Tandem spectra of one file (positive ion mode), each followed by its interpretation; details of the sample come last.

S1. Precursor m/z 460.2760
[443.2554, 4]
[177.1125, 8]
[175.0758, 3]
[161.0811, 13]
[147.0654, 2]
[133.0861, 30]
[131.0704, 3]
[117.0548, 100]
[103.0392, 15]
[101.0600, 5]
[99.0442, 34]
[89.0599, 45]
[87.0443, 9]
Likely COC(=O)COCCOCCOCCOCCOCCOCCOCCOCCO (C19H38O11, [M+NH4]+). (p = 0.72). Observed at 249 s.
Possible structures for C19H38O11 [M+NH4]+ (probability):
- COC(=O)COCCOCCOCCOCCOCCOCCOCCOCCO 0.72
- O=C(O)CCOCCOCCOCCOCCOCCOCCOCCOCCO 0.05
- not listed 0.23
Annotated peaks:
- 177.1125 C8H17O4+
- 161.0811 C7H13O4+
- 117.0548 C5H9O3+
- 103.0392 C4H7O3+
- 101.0600 C5H9O2+
- 99.0442 C5H7O2+
- 89.0599 C4H9O2+
- 87.0443 C4H7O2+

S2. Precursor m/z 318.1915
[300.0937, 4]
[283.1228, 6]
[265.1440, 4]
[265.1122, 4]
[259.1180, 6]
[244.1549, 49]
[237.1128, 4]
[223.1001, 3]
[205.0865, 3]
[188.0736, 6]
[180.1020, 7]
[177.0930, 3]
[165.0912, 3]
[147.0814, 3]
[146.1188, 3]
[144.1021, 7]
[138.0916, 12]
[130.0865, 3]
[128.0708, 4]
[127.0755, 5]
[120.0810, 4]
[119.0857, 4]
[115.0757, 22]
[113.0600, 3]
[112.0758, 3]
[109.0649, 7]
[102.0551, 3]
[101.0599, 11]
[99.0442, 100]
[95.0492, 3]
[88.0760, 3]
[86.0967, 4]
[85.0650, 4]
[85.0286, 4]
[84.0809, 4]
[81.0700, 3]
Formula candidates: C15H28NO6+ (score 0.57, explains 81%). Under C15H28NO6+: peaks explained: 259.1180 C12H19O6+, 244.1549 C12H22NO4+, 144.1021 C7H14NO2+, 138.0916 C8H12NO+, 127.0755 C7H11O2+, 115.0757 C6H11O2+, 109.0649 C7H9O+, 101.0599 C5H9O2+, 99.0442 C5H7O2+, 86.0967 C5H12N+, 84.0809 C5H10N+. Observed at 251 s.

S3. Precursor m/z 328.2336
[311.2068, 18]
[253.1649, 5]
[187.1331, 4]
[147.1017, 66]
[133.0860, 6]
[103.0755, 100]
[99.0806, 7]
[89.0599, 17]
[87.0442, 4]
Tentatively COCCOCCOCCOCCOCCOCCOC or a related isomer (C14H30O7, [M+NH4]+). (p = 0.51). Observed at 247 s.
Possible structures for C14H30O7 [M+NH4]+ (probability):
- COCCOCCOCCOCCOCCOCCOC 0.32
- COCCOCCOCCOCCCOCCOCCO 0.06
- OCCOCCOCCCOCCCOCCOCCO 0.05
- not listed 0.57
Annotated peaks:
- 311.2068 C14H31O7+
- 253.1649 C11H25O6+
- 147.1017 C7H15O3+
- 103.0755 C5H11O2+
- 99.0806 C6H11O+
- 89.0599 C4H9O2+
- 87.0442 C4H7O2+

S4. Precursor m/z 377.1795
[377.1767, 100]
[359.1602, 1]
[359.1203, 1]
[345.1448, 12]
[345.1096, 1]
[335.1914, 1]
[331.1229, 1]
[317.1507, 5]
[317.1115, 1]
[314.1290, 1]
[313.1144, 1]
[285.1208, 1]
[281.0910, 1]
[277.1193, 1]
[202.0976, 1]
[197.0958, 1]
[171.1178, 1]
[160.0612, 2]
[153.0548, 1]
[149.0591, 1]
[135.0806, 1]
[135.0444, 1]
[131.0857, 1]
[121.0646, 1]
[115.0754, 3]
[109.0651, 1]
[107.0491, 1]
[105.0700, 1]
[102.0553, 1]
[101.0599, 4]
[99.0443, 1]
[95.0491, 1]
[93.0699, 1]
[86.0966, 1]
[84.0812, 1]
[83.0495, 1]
Composition C15H30NaO9+; not identified further. Another ion of the same compound would help confirm this. Observed at 248 s.

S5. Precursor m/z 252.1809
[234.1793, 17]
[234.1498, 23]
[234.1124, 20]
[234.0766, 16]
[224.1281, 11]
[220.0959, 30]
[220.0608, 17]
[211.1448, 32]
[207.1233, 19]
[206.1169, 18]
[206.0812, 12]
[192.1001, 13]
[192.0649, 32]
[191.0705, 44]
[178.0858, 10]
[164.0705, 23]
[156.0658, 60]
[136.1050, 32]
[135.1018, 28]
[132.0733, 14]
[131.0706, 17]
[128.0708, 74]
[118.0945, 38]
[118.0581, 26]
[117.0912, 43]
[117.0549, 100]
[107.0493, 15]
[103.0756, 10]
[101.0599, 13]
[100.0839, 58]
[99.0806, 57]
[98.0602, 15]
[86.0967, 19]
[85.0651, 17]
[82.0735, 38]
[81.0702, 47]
Best ion formula, uncertain: C11H26NO5+. Another ion of the same compound would help confirm this. Observed at 253 s.

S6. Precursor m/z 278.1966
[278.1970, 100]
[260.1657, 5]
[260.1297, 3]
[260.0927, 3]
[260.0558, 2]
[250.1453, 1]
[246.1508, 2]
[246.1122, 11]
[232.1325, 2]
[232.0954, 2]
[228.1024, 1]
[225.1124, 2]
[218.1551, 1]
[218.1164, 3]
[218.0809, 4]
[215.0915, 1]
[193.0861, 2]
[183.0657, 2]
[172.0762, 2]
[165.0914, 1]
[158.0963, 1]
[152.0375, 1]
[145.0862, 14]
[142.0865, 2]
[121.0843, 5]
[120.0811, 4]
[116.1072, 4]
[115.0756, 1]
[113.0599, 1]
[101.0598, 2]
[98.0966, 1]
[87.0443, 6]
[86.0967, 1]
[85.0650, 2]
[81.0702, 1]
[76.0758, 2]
Best ion formula, uncertain: C13H28NO5+. Another ion of the same compound would help confirm this. Observed at 251 s.

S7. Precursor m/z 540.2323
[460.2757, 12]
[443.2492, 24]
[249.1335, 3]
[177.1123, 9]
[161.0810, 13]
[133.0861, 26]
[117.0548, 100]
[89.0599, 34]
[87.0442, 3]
Mass differences fit SO3 to 460.2757. Low-mass fragments fit 161.0810 C7H13O4+, 117.0548 C5H9O3+, 89.0599 C4H9O2+. Observed at 246 s.

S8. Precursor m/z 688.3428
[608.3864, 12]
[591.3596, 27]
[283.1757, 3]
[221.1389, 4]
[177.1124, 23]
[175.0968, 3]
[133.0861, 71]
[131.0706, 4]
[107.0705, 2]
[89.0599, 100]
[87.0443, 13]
Best ion formula, uncertain: C26H58NO17S+. (p = 0.61). Observed at 254 s.
Possible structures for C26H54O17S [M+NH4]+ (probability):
- O=S(=O)(O)OCCOCCOCCOCCOCCOCCOCCOCCOCCOCCOCCOCCOCCO 0.49
- not listed 0.51
Annotated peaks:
- 591.3596 C26H55O14+
- 221.1389 C10H21O5+
- 177.1124 C8H17O4+
- 131.0706 C6H11O3+
- 89.0599 C4H9O2+
- 87.0443 C4H7O2+

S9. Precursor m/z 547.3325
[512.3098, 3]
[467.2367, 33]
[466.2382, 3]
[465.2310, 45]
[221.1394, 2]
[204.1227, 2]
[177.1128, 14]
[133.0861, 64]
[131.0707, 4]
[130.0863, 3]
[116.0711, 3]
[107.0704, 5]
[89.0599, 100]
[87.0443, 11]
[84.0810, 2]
Likely dodecaethylene glycol, OCCOCCOCCOCCOCCOCCOCCOCCOCCOCCOCCOCCO (C24H50O13, [M+H]+). (p = 0.80). Observed at 246 s.
Possible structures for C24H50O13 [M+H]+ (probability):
- dodecaethylene glycol, OCCOCCOCCOCCOCCOCCOCCOCCOCCOCCOCCOCCO 0.80
- not listed 0.20
Annotated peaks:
- 177.1128 C8H17O4+
- 107.0704 C4H11O3+
- 89.0599 C4H9O2+
- 87.0443 C4H7O2+

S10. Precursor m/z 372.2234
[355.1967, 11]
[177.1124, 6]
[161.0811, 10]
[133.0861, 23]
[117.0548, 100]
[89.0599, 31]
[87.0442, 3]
Likely COC(=O)COCCOCCOCCOCCOCCOCCO (C15H30O9, [M+NH4]+). (p = 0.73). Observed at 247 s.
Possible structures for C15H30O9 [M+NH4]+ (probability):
- COC(=O)COCCOCCOCCOCCOCCOCCO 0.73
- O=C(O)CCOCCOCCOCCOCCOCCOCCO 0.05
- not listed 0.22
Annotated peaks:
- 355.1967 C15H31O9+
- 177.1124 C8H17O4+
- 161.0811 C7H13O4+
- 117.0548 C5H9O3+
- 89.0599 C4H9O2+

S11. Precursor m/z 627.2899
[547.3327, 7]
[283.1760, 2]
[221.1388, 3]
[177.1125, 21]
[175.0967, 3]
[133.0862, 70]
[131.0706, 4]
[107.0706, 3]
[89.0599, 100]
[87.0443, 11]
Tentatively O=S(=O)(O)OCCOCCOCCOCCOCCOCCOCCOCCOCCOCCOCCOCCO (C24H50O16S, [M+H]+). (p = 0.64). Observed at 245 s.
Possible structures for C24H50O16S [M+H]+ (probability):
- O=S(=O)(O)OCCOCCOCCOCCOCCOCCOCCOCCOCCOCCOCCOCCO 0.64
- not listed 0.36
Annotated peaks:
- 547.3327 C24H51O13+
- 177.1125 C8H17O4+
- 131.0706 C6H11O3+
- 89.0599 C4H9O2+
- 87.0443 C4H7O2+

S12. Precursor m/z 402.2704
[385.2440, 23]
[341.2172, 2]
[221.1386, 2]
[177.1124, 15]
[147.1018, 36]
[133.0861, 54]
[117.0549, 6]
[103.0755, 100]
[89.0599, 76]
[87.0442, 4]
Likely COCCOCCOCCOCCOCCOCCOCCOCCO (C17H36O9, [M+NH4]+). Likely class: Organooxygen compounds. (p = 0.77). Observed at 253 s.
Possible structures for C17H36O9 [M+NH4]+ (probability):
- COCCOCCOCCOCCOCCOCCOCCOCCO 0.77
- not listed 0.23
Annotated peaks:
- 385.2440 C17H37O9+
- 177.1124 C8H17O4+
- 147.1018 C7H15O3+
- 117.0549 C5H9O3+
- 103.0755 C5H11O2+
- 89.0599 C4H9O2+
- 87.0442 C4H7O2+

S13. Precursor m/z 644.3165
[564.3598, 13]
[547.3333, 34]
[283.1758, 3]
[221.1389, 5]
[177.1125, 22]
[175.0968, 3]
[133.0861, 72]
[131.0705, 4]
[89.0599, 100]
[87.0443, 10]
Tentatively O=S(=O)(O)OCCOCCOCCOCCOCCOCCOCCOCCOCCOCCOCCOCCO (C24H50O16S, [M+NH4]+). (p = 0.64). Observed at 245 s.
Possible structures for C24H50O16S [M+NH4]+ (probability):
- O=S(=O)(O)OCCOCCOCCOCCOCCOCCOCCOCCOCCOCCOCCOCCO 0.64
- not listed 0.36
Annotated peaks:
- 547.3333 C24H51O13+
- 221.1389 C10H21O5+
- 177.1125 C8H17O4+
- 131.0705 C6H11O3+
- 89.0599 C4H9O2+
- 87.0443 C4H7O2+

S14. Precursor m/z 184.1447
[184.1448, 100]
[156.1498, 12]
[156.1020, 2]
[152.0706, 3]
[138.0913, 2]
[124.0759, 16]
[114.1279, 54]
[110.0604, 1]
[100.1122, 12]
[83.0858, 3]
C9H18N3O+; most likely C9H17N3O as [M+H]+. No structure assigned. (p = 0.88). Observed at 246 s.
Possible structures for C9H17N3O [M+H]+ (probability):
- CCCCCC1C(=O)N=C(N)N1C (in silico) 0.16
- not listed 0.84
Annotated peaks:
- 184.1448 precursor
- 156.1498 C8H18N3+
- 138.0913 C8H12NO+
- 124.0759 C7H10NO+
- 114.1279 C7H16N+
- 100.1122 C6H14N+
- 83.0858 C6H11+

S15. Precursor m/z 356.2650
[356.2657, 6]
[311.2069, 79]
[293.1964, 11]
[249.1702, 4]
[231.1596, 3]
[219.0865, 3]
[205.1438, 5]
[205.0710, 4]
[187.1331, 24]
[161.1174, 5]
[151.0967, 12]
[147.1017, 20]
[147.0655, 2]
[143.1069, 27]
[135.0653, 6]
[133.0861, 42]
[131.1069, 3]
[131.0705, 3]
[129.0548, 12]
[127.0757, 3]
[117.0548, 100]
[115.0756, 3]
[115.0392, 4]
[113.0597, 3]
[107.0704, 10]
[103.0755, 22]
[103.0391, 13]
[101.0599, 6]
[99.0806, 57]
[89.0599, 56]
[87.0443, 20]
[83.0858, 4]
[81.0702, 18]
C16H38NO7+; most likely C16H34O7 as [M+NH4]+. No structure assigned. Likely class: Organooxygen compounds. (p = 0.82). Observed at 248 s.
Annotated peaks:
- 356.2657 precursor
- 311.2069 C14H31O7+
- 293.1964 C14H29O6+
- 187.1331 C10H19O3+
- 161.1174 C8H17O3+
- 151.0967 C6H15O4+
- 147.1017 C7H15O3+
- 143.1069 C8H15O2+
- 135.0653 C5H11O4+
- 129.0548 C6H9O3+
- 117.0548 C5H9O3+
- 115.0392 C5H7O3+
- 107.0704 C4H11O3+
- 103.0755 C5H11O2+
- 103.0391 C4H7O3+
- 101.0599 C5H9O2+
- 99.0806 C6H11O+
- 89.0599 C4H9O2+
- 87.0443 C4H7O2+
- 83.0858 C6H11+
- 81.0702 C6H9+

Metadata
Source given for the study: environmental samples
Acquired on: Q Exactive
Material: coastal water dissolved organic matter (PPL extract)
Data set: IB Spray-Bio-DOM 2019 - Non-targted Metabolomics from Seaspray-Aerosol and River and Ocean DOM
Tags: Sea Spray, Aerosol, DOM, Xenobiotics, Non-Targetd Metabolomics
